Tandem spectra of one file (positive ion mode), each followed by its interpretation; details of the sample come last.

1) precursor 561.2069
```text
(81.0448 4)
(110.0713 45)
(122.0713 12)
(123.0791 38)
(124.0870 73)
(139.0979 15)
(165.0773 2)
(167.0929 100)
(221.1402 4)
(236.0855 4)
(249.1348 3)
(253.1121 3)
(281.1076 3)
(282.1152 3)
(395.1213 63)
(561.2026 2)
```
Likely formula C12H16N4O2S ([2M+H]+, ion C24H33N8O4S2+). Likely class: Diazines. This ion alone may not settle the call. Confidence 0.74. It comes off at 119 s.

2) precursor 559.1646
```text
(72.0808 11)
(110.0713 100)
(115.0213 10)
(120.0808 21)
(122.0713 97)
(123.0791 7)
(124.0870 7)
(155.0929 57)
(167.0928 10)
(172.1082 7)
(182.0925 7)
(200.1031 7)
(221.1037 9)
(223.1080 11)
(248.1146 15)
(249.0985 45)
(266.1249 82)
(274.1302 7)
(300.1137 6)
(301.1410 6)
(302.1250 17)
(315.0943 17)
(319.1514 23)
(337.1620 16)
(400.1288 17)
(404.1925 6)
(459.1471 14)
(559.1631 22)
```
Low-mass fragments fit 155.0929 C6H11N4O+, 122.0713 C6H8N3+, 120.0808 C8H10N+, 110.0713 C5H8N3+, 72.0808 C4H10N+. Tentative formulas, best first: C21H31N6O8S2+ (100% of fragment height). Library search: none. It comes off at 124 s.

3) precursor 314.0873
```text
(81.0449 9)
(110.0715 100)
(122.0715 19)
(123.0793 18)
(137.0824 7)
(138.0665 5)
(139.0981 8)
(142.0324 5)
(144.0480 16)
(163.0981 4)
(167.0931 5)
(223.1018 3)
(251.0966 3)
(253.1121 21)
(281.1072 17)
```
Low-mass fragments fit 139.0981 C6H11N4+, 137.0824 C6H9N4+, 122.0715 C6H8N3+, 110.0715 C5H8N3+, 81.0449 C4H5N2+. Tentative formulas, best first: C15H13FN5S+ (62% of fragment height). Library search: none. It comes off at 118 s.

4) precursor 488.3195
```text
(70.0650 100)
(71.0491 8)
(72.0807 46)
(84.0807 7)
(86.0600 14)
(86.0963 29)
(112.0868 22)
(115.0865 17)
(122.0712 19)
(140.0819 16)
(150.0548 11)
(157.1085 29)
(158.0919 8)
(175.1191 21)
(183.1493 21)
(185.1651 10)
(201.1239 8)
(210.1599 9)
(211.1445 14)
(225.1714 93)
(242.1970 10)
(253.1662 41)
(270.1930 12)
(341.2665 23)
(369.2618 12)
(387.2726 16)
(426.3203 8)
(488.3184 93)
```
Tentative composition C21H42N7O6+. Confidence 0.74. It comes off at 124 s.

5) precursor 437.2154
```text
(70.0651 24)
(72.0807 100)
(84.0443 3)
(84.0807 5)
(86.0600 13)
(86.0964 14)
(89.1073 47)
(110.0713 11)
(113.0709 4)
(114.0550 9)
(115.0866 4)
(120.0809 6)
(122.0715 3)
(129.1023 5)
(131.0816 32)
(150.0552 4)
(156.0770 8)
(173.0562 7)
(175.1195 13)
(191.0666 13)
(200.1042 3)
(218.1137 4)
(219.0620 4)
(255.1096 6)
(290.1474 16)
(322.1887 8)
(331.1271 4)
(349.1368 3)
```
Likely formula C19H30N6O7 ([M+H-H2O]+, ion C19H29N6O6+). Likely class: Polypeptides. This scan alone may not settle the call. Confidence 0.86. It comes off at 121 s.
Ranked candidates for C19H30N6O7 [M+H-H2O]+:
- 0.11 CCC(C)C(NC(=O)CNC(=O)C(N)CCC(=O)O)C(=O)NC(Cc1cnc[nH]1)C(=O)O (in silico)
- 0.89 other

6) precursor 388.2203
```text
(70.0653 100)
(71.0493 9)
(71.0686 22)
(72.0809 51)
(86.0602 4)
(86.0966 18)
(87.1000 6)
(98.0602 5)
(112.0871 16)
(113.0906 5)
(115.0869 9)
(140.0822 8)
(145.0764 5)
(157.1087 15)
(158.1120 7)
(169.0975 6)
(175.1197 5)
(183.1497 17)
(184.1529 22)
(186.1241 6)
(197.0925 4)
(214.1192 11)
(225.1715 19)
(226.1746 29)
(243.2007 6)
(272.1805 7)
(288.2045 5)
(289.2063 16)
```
Tentative composition C16H30N5O6+. This scan alone may not settle the call. Confidence 0.77. It comes off at 123 s.

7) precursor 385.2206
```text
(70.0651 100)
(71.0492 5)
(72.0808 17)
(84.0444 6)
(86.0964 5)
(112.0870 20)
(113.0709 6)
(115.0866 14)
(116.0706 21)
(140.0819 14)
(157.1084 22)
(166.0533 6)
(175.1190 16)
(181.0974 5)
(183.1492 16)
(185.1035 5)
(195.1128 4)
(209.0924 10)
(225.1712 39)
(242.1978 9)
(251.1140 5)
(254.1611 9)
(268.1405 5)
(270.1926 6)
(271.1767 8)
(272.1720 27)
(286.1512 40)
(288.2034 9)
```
Low-mass fragments fit 157.1084 C6H13N4O+, 116.0706 C5H10NO2+, 112.0870 C5H10N3+, 72.0808 C4H10N+, 70.0651 C4H8N+. Tentative formulas, best first: C16H29N6O5+ (100% of fragment height). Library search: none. It comes off at 127 s.

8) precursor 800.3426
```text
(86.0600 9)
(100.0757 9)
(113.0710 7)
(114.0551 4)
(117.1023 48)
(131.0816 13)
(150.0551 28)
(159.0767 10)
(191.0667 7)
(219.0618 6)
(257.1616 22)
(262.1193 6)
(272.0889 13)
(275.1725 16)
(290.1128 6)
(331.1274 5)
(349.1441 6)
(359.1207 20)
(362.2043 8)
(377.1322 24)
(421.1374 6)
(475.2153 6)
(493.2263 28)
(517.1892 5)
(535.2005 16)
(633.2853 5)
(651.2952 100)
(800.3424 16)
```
Low-mass fragments fit 159.0767 C6H11N2O3+, 131.0816 C5H11N2O2+, 117.1023 C5H13N2O+, 100.0757 C5H10NO+, 86.0600 C4H8NO+. No formula scored well. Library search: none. It comes off at 118 s.

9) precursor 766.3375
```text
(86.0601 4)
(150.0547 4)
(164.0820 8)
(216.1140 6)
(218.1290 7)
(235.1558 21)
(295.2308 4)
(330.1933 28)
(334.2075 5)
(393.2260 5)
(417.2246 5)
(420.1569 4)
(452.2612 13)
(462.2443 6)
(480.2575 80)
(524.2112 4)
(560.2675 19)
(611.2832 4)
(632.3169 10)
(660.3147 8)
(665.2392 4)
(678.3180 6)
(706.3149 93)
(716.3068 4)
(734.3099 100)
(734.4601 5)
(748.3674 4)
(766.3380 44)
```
Losses from the precursor: CH4O to 734.3099, C2H4O2 to 706.3149. No formula scored well. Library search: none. It comes off at 119 s.

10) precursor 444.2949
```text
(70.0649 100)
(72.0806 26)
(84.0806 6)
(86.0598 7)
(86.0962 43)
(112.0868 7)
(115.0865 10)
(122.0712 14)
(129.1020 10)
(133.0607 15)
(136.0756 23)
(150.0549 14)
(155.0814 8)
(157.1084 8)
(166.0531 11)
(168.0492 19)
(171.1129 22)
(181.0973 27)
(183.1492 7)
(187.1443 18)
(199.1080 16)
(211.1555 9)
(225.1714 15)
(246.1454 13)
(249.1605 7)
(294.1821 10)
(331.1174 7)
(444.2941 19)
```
Low-mass fragments fit 171.1129 C8H15N2O2+, 136.0756 C8H10NO+, 86.0962 C5H12N+, 72.0806 C4H10N+, 70.0649 C4H8N+. No formula scored well. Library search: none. It comes off at 125 s.

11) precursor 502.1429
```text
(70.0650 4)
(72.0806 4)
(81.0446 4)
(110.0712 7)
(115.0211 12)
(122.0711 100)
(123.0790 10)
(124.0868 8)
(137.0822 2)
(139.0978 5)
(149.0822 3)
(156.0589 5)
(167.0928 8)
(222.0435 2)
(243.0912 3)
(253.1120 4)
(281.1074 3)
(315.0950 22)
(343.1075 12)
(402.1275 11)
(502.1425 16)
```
Low-mass fragments fit 167.0928 C7H11N4O+, 139.0978 C6H11N4+, 124.0868 C6H10N3+, 122.0711 C6H8N3+, 110.0712 C5H8N3+. Tentative formulas, best first: C19H28N5O7S2+ (100% of fragment height). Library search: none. It comes off at 119 s.

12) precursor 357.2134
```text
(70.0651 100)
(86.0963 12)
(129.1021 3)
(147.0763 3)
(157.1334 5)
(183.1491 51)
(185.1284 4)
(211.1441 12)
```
[M+H]+ of C16H28N4O5; a weak lead is Ile-Pro-Gln, CCC(C)C(N)C(=O)N1CCCC1C(=O)NC(CCC(N)=O)C(=O)O or something close to it. Confidence 0.52. It comes off at 124 s.
Ranked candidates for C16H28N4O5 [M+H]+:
- 0.24 Leu-Pro-Gln, CC(C)CC(N)C(=O)N1CCCC1C(=O)NC(CCC(N)=O)C(=O)O
- 0.15 Ile-Pro-Gln, CCC(C)C(N)C(=O)N1CCCC1C(=O)NC(CCC(N)=O)C(=O)O
- 0.61 other

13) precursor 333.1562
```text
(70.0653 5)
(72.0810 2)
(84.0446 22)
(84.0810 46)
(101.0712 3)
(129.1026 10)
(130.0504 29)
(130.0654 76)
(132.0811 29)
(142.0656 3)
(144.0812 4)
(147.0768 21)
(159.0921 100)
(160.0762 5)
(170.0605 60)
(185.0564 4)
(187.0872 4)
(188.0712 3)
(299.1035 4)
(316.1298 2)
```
[M+H]+ of C16H20N4O4; a weak lead is tryptophylglutamine, NC(=O)CCC(NC(=O)C(N)Cc1c[nH]c2ccccc12)C(=O)O or something close to it. Likely class: Carboxylic acids and derivatives. Confidence 0.53. It comes off at 122 s.
Ranked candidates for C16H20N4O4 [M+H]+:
- 0.53 tryptophylglutamine, NC(=O)CCC(NC(=O)C(N)Cc1c[nH]c2ccccc12)C(=O)O
- 0.03 Tryptophyl-Gamma-glutamate, NC(CCC(=O)NC(=O)C(N)Cc1c[nH]c2ccccc12)C(=O)O
- 0.44 other

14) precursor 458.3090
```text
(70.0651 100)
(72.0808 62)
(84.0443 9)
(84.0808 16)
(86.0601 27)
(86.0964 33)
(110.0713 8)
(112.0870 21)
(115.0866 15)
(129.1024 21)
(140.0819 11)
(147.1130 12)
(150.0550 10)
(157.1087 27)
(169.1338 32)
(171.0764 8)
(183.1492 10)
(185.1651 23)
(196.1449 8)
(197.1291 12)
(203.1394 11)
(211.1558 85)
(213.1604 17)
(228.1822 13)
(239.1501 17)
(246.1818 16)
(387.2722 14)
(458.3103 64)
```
Tentative composition C20H40N7O5+. This scan alone may not settle the call. Confidence 0.69. It comes off at 126 s.

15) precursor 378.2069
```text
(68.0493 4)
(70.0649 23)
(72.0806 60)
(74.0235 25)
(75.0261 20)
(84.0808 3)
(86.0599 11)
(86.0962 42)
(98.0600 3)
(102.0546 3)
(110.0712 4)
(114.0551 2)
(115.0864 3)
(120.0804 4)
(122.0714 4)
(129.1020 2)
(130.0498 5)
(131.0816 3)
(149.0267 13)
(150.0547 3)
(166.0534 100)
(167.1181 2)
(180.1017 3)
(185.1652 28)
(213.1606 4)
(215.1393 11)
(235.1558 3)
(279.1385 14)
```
Likely formula C16H31N3O5S ([M+H]+, ion C16H32N3O5S+). Likely class: Polypeptides. Confidence 0.82. It comes off at 122 s.
Ranked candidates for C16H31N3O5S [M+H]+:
- 0.12 CC(C)CC(N)C(=O)NC(C(=O)NC(CCS(C)=O)C(=O)O)C(C)C (in silico)
- 0.07 CCC(C)C(N)C(=O)NC(C(=O)NC(CCS(C)=O)C(=O)O)C(C)C (in silico)
- 0.81 other

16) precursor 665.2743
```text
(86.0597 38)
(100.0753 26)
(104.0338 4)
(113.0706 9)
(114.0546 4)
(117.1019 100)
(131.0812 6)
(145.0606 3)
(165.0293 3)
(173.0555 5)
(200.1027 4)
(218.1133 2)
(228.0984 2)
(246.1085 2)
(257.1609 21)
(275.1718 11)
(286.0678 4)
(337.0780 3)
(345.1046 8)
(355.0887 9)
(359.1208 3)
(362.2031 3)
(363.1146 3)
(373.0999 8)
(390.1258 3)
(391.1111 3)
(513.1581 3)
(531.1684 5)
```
Low-mass fragments fit 131.0812 C5H11N2O2+, 117.1019 C5H13N2O+, 113.0706 C5H9N2O+, 100.0753 C5H10NO+, 86.0597 C4H8NO+. Tentative formulas, best first: C24H41N8O14+ (100% of fragment height). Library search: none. It comes off at 121 s.

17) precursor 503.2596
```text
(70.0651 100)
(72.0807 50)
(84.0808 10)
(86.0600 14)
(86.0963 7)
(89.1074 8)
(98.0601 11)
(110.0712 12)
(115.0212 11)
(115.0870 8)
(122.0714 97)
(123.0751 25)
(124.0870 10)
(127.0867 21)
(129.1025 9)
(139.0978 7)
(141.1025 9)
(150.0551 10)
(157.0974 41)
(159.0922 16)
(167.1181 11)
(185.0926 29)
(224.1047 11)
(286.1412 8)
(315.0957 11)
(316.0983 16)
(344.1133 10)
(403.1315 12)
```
Low-mass fragments fit 157.0974 C7H13N2O2+, 127.0867 C6H11N2O+, 122.0714 C6H8N3+, 72.0807 C4H10N+, 70.0651 C4H8N+. No formula scored well. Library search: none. It comes off at 122 s.

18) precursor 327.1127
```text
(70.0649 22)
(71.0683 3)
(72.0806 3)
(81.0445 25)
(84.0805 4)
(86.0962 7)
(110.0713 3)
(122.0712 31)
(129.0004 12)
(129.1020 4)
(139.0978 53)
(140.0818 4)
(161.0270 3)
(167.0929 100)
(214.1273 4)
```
Low-mass fragments fit 167.0929 C7H11N4O+, 139.0978 C6H11N4+, 122.0712 C6H8N3+, 81.0445 C4H5N2+, 70.0649 C4H8N+. Tentative formulas, best first: C13H19N4O4S+ (94% of fragment height). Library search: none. It comes off at 118 s.

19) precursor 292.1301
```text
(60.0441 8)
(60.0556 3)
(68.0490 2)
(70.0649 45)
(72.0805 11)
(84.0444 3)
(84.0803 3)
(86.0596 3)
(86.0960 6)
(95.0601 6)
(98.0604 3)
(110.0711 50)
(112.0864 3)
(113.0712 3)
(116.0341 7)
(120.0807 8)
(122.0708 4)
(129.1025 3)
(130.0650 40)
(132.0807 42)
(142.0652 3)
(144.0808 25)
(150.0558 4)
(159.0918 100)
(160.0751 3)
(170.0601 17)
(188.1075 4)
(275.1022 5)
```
Likely Trp-Ser, NC(Cc1c[nH]c2ccccc12)C(=O)NC(CO)C(=O)O or a close isomer (C14H17N3O4, [M+H]+). Likely class: Carboxylic acids and derivatives. Confidence 0.73. It comes off at 121 s.
Ranked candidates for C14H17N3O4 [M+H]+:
- 0.73 Trp-Ser, NC(Cc1c[nH]c2ccccc12)C(=O)NC(CO)C(=O)O
- 0.27 other

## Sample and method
Organism or sample type: Burkholderia
Acquired on: Orbitrap ID-X
Study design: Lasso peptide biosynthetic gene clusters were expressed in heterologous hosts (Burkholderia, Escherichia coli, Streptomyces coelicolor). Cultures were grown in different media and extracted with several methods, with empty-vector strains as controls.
This injection: method: Orbitrap ID-X LC-MS/MS; genotype: empty vector control; extract: XAD resin
Data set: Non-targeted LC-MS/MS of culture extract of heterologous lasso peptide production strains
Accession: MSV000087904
